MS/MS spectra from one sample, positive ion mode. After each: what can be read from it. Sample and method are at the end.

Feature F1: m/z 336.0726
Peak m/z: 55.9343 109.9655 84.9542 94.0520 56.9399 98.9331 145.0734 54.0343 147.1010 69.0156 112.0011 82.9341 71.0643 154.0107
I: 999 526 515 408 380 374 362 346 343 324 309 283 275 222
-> Composition C11H15N5NaO4S+; not identified further. Another ion of the same compound would help confirm this. Much of the strong signal is not assigned to this ion. Retention 0.5 min.

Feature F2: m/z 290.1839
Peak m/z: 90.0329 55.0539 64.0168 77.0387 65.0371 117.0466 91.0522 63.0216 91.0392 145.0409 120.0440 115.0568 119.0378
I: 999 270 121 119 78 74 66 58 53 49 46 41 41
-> By mass alone: 77.0387 C6H5+, 55.0539 C4H7+. Ranked ion formulas (unconfirmed): C16H24N3O2+ 0.19. Retention 1.5 min.

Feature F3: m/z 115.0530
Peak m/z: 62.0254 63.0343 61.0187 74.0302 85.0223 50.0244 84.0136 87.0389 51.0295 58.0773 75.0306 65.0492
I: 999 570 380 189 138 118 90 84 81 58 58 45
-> Composition C9H7+; not identified further. May be an in-source fragment. Much of the strong signal is not assigned to this ion. Retention 1.6 min.

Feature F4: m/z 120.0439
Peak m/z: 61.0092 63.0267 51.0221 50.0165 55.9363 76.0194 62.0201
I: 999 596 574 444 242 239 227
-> Composition C7H6NO+; not identified further. A better scan would help confirm this. Much of the strong signal is not assigned to this ion. Retention 1.7 min.

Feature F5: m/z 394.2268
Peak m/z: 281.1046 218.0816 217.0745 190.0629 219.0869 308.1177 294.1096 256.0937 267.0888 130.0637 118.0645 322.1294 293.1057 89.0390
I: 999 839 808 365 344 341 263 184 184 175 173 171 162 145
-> By mass alone: 89.0390 C7H5+. Ranked ion formulas (unconfirmed): C18H36NO6S+ 0.11. Retention 2.4 min.

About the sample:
Sample origin: Antarctic bacteria
MS platform: Agilent QTOF
Study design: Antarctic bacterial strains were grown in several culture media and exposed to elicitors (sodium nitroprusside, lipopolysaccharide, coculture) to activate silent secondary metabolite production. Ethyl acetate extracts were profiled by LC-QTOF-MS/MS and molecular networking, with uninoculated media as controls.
Medium: M2
Treatment: sodium nitroprusside (SNP)
Study: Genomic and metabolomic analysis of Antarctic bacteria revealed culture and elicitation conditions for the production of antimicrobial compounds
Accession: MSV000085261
